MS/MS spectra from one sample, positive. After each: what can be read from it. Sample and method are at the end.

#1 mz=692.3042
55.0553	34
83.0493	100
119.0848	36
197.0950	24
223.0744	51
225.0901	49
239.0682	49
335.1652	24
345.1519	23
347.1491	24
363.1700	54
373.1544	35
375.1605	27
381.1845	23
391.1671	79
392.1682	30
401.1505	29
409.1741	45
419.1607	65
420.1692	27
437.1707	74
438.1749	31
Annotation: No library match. Candidate ion formulas, none certain: C31H50NO16+, score 0.17. Small ions: 119.0848 C9H11+. Retention time: 26.8 min.

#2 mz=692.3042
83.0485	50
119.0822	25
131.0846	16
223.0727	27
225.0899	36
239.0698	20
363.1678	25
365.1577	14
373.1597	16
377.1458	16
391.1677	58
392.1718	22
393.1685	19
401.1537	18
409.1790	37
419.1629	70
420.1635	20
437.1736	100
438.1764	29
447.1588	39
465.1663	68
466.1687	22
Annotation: Ion formula probably C39H42N5O7+. Confidence 0.56. Retention time: 26.8 min.
Peak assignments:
  447.1588 = C30H23O4+
  419.1629 = C29H23O3+
  409.1790 = C28H25O3+
  401.1537 = C29H21O2+
  391.1677 = C28H23O2+
  373.1597 = C28H21O+
  363.1678 = C22H23N2O3+
  239.0698 = C15H11O3+
  131.0846 = C10H11+
  83.0485 = C5H7O+

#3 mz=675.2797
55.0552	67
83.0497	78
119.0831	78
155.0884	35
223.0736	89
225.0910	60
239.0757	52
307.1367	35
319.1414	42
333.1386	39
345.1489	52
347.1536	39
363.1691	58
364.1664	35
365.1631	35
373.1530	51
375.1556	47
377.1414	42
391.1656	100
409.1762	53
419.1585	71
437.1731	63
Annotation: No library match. No formula scored well. Small ions: 83.0497 C5H7O+, 55.0552 C4H7+. Retention time: 26.9 min.

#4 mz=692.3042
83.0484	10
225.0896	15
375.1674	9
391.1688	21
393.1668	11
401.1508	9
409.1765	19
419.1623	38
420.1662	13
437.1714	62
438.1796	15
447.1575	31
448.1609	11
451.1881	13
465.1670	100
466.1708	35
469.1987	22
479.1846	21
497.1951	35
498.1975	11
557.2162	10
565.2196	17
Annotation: Ion formula probably C39H42N5O7+. Confidence 0.56. Retention time: 26.8 min.
Peak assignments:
  557.2162 = C34H29N4O4+
  479.1846 = C31H27O5+
  447.1575 = C30H23O4+
  419.1623 = C29H23O3+
  391.1688 = C28H23O2+
  83.0484 = C5H7O+

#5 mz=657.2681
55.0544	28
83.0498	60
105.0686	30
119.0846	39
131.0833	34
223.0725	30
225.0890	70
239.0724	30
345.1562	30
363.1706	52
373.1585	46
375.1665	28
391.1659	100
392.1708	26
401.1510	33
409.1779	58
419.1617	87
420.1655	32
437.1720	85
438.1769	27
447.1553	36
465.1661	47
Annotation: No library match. No formula scored well. Small ions: 119.0846 C9H11+, 83.0498 C5H7O+, 55.0544 C4H7+. Retention time: 26.9 min.

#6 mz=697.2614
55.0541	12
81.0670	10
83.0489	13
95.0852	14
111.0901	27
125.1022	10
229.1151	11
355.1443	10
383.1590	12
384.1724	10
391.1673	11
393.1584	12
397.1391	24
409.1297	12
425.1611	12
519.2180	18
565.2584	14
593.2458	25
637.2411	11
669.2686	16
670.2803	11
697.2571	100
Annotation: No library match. No formula scored well. Precursor loses CO to 669.2686, C2H4O2 to 637.2411. Small ions: 95.0852 C7H11+, 55.0541 C4H7+. Retention time: 26.9 min.

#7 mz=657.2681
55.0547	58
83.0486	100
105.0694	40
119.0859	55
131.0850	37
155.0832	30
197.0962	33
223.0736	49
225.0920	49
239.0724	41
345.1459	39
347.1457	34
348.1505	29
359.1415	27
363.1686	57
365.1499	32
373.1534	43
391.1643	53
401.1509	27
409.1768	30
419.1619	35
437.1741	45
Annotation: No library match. No formula scored well. Small ions: 131.0850 C10H11+, 119.0859 C9H11+, 105.0694 C8H9+, 55.0547 C4H7+. Retention time: 26.9 min.

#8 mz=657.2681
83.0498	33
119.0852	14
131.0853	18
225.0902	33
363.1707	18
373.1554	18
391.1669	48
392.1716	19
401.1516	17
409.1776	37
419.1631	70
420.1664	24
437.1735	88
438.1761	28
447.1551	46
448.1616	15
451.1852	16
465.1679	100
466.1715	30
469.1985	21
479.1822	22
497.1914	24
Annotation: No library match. No formula scored well. Small ions: 131.0853 C10H11+, 119.0852 C9H11+, 83.0498 C5H7O+. Retention time: 26.9 min.

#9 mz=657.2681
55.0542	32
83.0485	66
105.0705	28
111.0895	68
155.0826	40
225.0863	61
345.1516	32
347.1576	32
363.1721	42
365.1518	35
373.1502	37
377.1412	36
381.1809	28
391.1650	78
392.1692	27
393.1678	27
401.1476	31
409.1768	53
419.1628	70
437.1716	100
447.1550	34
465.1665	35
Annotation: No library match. No formula scored well. Small ions: 105.0705 C8H9+, 55.0542 C4H7+. Retention time: 27.0 min.

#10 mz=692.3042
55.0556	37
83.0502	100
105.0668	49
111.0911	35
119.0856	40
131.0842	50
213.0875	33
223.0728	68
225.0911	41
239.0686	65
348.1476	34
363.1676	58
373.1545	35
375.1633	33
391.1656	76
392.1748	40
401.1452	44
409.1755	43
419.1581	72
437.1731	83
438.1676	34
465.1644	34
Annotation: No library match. No formula scored well. Small ions: 119.0856 C9H11+, 111.0911 C6H11N2+. Retention time: 26.9 min.

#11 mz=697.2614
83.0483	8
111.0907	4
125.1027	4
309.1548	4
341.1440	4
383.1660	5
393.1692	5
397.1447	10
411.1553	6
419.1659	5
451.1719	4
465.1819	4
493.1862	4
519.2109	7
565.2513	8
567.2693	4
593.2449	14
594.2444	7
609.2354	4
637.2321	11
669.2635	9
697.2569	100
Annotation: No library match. No formula scored well. Precursor loses CO to 669.2635. Small ions: 111.0907 C6H11N2+. Retention time: 26.9 min.

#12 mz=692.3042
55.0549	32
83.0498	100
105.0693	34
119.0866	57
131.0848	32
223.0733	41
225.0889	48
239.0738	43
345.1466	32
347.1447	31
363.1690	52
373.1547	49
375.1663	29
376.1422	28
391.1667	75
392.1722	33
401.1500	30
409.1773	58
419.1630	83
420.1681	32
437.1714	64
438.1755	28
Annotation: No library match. No formula scored well. Small ions: 131.0848 C10H11+, 105.0693 C8H9+, 83.0498 C5H7O+, 55.0549 C4H7+. Retention time: 26.9 min.

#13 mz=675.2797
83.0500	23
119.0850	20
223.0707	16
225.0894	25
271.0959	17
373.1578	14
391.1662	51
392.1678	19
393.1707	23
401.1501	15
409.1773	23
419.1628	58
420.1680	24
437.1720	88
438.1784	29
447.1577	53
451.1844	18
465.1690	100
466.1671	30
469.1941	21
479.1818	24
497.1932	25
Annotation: Ion formula probably C38H43O11+. Confidence 0.51. Retention time: 26.9 min.
Peak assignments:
  497.1932 = C31H29O6+
  479.1818 = C31H27O5+
  465.1690 = C30H25O5+
  438.1784 = C29H26O4+•
  437.1720 = C29H25O4+
  419.1628 = C29H23O3+
  409.1773 = C28H25O3+
  391.1662 = C28H23O2+
  373.1578 = C28H21O+
  271.0959 = C16H15O4+
  119.0850 = C9H11+
  83.0500 = C5H7O+

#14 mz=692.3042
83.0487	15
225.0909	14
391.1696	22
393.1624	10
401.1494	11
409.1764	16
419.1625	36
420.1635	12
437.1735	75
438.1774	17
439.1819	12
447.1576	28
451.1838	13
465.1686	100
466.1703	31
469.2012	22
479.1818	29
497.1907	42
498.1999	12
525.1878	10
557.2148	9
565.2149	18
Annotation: Ion formula probably C39H42N5O7+. Confidence 0.56. Retention time: 26.9 min.
Peak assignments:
  565.2149 = C35H33O7+
  557.2148 = C34H29N4O4+
  525.1878 = C32H29O7+
  465.1686 = C30H25O5+
  451.1838 = C25H27N2O6+
  447.1576 = C30H23O4+
  439.1819 = C24H27N2O6+
  419.1625 = C29H23O3+
  391.1696 = C28H23O2+
  83.0487 = C5H7O+

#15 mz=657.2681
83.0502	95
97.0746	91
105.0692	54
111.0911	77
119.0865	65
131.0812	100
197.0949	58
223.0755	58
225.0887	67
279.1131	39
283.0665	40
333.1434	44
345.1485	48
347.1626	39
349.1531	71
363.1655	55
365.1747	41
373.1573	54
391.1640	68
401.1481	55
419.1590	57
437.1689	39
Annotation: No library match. No formula scored well. Small ions: 111.0911 C6H11N2+, 105.0692 C8H9+. Retention time: 27.0 min.

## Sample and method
Organism: Sarcandra hainanensis
Mass spectrometer: 6520B Q-TOF LC/MS
Material: plant extract
Data set: UPLC-MS/MS data of Sarcandra hainanensis extract
